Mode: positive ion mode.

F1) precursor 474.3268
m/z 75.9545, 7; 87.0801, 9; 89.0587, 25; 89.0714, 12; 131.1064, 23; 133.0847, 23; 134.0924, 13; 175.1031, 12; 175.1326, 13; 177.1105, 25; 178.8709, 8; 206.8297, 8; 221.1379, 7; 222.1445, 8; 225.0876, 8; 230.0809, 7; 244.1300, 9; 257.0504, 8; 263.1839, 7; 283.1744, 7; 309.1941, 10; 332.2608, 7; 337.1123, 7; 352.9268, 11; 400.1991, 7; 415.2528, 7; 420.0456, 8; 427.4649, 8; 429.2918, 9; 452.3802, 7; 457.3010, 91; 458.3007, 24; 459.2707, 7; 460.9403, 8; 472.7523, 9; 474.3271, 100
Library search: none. No formula scored well. Losses from the precursor: NH3 to 457.3010. Small ions: 89.0714 C3H9N2O+, 89.0587 C4H9O2+. Often a marker: 89.0587 (polyethylene glycol unit); isomers are possible. Retention time: 3.5 min.

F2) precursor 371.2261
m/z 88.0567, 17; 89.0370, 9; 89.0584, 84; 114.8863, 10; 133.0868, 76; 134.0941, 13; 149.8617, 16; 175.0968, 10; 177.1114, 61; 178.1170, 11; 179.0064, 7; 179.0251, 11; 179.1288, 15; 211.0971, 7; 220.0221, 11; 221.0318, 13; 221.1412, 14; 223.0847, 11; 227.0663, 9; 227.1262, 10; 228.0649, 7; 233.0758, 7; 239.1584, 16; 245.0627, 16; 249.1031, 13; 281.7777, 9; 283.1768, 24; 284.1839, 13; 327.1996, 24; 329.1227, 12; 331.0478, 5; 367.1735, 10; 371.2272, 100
Tentative composition C16H35O9+. This scan alone may not settle the call. Retention time: 3.6 min.
Fragment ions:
- 89.0584: C4H9O2+
- 133.0868: C6H13O3+
- 175.0968: C8H15O4+ (C8H20O5 lost)
- 177.1114: C8H17O4+ (C8H18O5 lost)
- 179.1288: C8H19O4+ (C8H16O5 lost)
- 283.1768: C12H27O7+ (C4H8O2 lost)
- 327.1996: C14H31O8+ (C2H4O lost)
- 371.2272: C16H35O9+ (precursor)

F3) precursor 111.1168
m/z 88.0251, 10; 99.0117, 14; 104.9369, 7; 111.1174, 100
Tentative composition C8H15+. Retention time: 3.7 min.

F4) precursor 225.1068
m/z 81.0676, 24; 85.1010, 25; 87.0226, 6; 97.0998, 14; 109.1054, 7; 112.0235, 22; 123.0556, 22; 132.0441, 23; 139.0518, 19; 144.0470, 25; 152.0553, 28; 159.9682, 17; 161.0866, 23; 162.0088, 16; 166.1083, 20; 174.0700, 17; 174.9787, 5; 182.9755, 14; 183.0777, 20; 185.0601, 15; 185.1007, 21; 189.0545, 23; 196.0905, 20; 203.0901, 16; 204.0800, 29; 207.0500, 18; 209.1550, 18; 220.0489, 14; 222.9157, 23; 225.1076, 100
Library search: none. No formula scored well. Small ions: 97.0998 C7H13+, 85.1010 C6H13+. Retention time: 3.6 min.

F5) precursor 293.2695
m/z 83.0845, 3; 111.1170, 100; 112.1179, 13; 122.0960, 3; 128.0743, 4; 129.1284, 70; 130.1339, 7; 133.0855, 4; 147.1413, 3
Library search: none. No formula scored well. Retention time: 3.7 min.

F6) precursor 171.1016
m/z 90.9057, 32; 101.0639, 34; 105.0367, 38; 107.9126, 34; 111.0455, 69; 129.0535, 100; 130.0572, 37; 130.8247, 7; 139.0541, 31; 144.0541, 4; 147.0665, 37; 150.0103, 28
Tentative composition C9H15O3+. This spectrum alone may not be enough to confirm it. Much of the strong signal is not assigned to this ion. Retention time: 3.6 min.

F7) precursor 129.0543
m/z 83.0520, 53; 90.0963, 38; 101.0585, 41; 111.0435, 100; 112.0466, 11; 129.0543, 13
Likely formula C6H8O3 ([M+H]+, ion C6H9O3+). Retention time: 3.6 min.
Chance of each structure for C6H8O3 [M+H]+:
- 2-(hydroxymethyl)-4-methyl-2H-furan-5-one, CC1=CC(CO)OC1=O, p=0.07
- 4,5-dihydroxy-3-methylcyclopent-2-en-1-one, CC1=CC(=O)C(O)C1O, p=0.04
- 2,2-dimethyl-3-oxocyclopropane-1-carboxylic acid, CC1(C)C(=O)C1C(=O)O, p=0.03
- Furaneol, CC1=C(O)C(=O)C(C)O1, p=0.03
- something else, p=0.83
Fragment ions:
- 101.0585: C5H9O2+ (CO lost)
- 111.0435: C6H7O2+ (H2O lost)
- 129.0543: C6H9O3+ (precursor)

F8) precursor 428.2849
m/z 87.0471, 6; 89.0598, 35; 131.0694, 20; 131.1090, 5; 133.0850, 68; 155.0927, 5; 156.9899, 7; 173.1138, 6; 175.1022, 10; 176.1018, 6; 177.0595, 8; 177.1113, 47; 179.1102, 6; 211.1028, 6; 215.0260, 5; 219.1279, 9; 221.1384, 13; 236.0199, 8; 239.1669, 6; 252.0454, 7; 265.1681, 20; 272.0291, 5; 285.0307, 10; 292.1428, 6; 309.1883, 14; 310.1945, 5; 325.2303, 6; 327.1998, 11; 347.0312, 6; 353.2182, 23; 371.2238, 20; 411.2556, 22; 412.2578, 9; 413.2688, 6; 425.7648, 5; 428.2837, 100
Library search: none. No formula scored well. Losses from the precursor: NH3 to 411.2556. Small ions: 89.0598 C4H9O2+. Often a marker: 89.0598 (polyethylene glycol unit); isomers are possible. Retention time: 3.6 min.

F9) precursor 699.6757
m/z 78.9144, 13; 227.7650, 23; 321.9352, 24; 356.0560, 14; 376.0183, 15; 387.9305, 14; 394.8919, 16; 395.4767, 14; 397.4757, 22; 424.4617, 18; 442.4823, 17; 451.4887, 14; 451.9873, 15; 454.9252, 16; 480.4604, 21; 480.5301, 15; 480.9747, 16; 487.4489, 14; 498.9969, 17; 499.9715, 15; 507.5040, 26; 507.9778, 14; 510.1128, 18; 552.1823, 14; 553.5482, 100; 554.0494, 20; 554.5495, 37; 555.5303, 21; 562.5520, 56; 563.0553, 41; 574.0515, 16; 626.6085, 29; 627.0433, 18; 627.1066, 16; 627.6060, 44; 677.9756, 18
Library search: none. Ranked ion formulas (unconfirmed): C46H87N2O2+ (score 0.37, explains 47%). Retention time: 3.8 min.

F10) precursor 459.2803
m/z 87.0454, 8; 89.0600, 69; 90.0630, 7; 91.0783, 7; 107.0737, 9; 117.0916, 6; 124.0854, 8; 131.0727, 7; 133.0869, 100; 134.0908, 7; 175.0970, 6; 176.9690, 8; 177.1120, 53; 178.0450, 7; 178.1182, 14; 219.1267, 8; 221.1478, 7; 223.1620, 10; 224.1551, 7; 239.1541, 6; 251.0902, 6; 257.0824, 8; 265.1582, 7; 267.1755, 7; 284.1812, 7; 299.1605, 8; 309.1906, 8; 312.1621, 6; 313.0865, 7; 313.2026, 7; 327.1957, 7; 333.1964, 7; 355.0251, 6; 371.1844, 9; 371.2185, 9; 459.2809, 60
[M+H]+ of C20H42O11, probably decaethylene glycol, OCCOCCOCCOCCOCCOCCOCCOCCOCCOCCO. Class: Organooxygen compounds. Retention time: 3.8 min.
Chance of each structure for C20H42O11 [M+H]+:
- decaethylene glycol, OCCOCCOCCOCCOCCOCCOCCOCCOCCOCCO, p=0.83
- something else, p=0.17
Fragment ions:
- 87.0454: C4H7O2+
- 89.0600: C4H9O2+ (piece *CCOCCO)
- 117.0916: C6H13O2+
- 133.0869: C6H13O3+ (piece *CCOCCOCCO)
- 175.0970: C8H15O4+
- 177.1120: C8H17O4+ (piece *CCOCCOCCOCCO)
- 251.0902: C13H15O5+
- 309.1906: C14H29O7+ (piece *CCOCCOCCOCCOCCOCCOCCO)
- 313.2026: C17H29O5+ (C3H14O6 lost)
- 459.2809: C20H43O11+ (precursor)

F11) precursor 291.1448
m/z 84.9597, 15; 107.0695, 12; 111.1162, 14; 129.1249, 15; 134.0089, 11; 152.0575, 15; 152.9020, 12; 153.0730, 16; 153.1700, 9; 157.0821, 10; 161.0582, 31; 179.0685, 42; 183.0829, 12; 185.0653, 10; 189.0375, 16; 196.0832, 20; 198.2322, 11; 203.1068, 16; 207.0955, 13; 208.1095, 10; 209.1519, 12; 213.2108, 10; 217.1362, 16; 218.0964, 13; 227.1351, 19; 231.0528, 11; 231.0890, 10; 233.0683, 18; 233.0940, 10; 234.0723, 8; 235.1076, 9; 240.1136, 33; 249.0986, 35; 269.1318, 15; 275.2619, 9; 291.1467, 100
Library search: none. Ranked ion formulas (unconfirmed): C14H19N4O3+ (score 0.08, explains 60%). Losses from the precursor: C3H6 to 249.0986. Small ions: 111.1162 C8H15+, 107.0695 C4H11O3+. Retention time: 3.9 min.

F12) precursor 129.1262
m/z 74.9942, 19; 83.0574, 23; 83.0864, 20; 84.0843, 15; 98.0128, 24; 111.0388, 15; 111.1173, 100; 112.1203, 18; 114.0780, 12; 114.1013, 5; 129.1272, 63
The ion is C8H17O+. This scan alone may not settle the call. Retention time: 3.7 min.

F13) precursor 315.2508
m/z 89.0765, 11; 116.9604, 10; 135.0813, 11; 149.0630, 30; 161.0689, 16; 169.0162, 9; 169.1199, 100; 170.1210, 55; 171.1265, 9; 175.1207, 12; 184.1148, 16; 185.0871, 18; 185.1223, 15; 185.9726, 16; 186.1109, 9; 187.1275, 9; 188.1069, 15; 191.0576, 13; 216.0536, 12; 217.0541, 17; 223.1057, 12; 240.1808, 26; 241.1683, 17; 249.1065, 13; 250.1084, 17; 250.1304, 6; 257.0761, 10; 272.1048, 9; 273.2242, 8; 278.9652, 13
The ion is C16H36NaO4+. This ion alone may not settle the call. Much of the strong signal is not assigned to this ion. Retention time: 3.7 min.

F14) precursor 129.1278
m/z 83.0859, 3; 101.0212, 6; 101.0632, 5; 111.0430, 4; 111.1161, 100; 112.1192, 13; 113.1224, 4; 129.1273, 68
The ion is C8H17O+. This scan alone may not settle the call. Retention time: 3.7 min.
Chance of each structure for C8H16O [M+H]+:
- 2,5-diethyloxolane, CCC1CCC(CC)O1, p=0.06
- 2,2,3,4,4-pentamethyloxetane, CC1C(C)(C)OC1(C)C, p=0.05
- 2,2,5,5-Tetramethyltetrahydrofuran, CC1(C)CCC(C)(C)O1, p=0.04
- 3,5-dimethylcyclohexanol, CC1CC(C)CC(O)C1, p=0.03
- 2,5-dimethylhex-5-en-2-ol, C=C(C)CCC(C)(C)O, p=0.03
- something else, p=0.79
Fragment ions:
- 111.1161: C8H15+ (H2O lost)
- 129.1273: C8H17O+ (precursor)

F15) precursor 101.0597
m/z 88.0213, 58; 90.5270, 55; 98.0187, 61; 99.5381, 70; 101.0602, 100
Tentative composition C5H9O2+. May be an in-source fragment. Much of the strong signal is not assigned to this ion. Retention time: 3.6 min.

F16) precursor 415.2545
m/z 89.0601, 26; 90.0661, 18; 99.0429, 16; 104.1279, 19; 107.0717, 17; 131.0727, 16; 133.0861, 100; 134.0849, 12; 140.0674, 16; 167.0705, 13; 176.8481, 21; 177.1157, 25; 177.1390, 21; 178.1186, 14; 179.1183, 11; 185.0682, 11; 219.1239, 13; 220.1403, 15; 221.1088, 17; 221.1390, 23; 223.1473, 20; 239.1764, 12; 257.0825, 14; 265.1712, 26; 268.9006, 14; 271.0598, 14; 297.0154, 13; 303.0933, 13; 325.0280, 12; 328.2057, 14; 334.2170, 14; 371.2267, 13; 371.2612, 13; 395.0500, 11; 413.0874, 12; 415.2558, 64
[M+H]+ of C18H38O10, probably Nonaethylene glycol, OCCOCCOCCOCCOCCOCCOCCOCCOCCO. Retention time: 3.7 min.

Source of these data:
Species named by the depositors: Homo sapiens
Instrument: maXis
Material: personal beauty product
Method: UPLC-Q-TOF maXis positive mode
Dataset: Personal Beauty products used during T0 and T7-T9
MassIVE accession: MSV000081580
